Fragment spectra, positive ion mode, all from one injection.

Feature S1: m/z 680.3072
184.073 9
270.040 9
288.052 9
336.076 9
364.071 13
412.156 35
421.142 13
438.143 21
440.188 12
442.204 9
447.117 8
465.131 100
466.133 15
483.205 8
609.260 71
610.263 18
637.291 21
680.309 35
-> No annotation. RT = 7.2 min

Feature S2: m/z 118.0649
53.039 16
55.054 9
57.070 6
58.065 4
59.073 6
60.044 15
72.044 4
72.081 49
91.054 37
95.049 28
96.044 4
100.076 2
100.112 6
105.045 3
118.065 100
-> Neutral losses: HCN to 91.054. Ion formula probably C8H8N+. RT = 7.2 min

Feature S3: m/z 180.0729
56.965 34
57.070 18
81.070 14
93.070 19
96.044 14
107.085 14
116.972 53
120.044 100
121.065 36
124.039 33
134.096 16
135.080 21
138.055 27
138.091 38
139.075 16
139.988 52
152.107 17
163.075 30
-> Small ions: 134.096 C9H12N+, 107.085 C8H11+, 96.044 C5H6NO+, 57.070 C4H9+. RT = 7.2 min

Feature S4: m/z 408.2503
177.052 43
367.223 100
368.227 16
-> C24H35NNaO3+; most likely C24H35NO3 as [M+Na]+. No structure assigned. Another ion of the same compound would help confirm this. RT = 7.3 min

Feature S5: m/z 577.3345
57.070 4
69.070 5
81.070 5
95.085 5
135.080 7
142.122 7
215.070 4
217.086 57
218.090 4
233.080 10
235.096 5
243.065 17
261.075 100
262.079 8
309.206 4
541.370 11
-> Ion formula probably C30H50NaO9+. This scan alone may not settle the call. RT = 7.3 min

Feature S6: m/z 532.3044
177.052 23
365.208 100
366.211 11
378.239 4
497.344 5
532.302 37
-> Ion formula probably C31H43NNaO5+. Another ion of the same compound would help confirm this. RT = 7.3 min

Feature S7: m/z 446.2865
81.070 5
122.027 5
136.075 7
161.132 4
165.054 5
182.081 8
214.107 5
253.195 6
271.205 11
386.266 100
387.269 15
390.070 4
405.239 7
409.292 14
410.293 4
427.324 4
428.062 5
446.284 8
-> Neutral losses: C2H4O2 to 386.266. Small ions: 136.075 C8H10NO+. RT = 7.3 min

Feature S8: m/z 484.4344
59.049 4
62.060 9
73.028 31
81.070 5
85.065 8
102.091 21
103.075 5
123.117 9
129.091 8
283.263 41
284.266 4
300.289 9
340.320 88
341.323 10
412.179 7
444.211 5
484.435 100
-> Assigned ions: 340.320 C21H42NO2+, 283.263 C18H35O2+, 73.028 C3H5O2+. Ion formula probably C29H58NO4+. RT = 7.3 min

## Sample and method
Sample origin: Alternaria
Mass spectrometer: Q Exactive
This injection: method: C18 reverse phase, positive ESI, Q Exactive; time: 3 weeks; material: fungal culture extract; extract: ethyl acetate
Study: Chemical and Genetic Fungal Diversity
Tags: LCMS, ALTERNARIA
